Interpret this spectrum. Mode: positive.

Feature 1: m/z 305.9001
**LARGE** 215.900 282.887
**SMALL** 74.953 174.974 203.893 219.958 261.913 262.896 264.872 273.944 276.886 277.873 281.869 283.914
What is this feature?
Likely inorganic or metal-containing ion. Elutes at 10.2 min.

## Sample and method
Acquired on: maXis 4G
Run details: method: direct injection, maXis 4G; run type: blank
Project: AMG Bloom Attack untreated supernatant
Keywords: bloom, bacteria, cultures
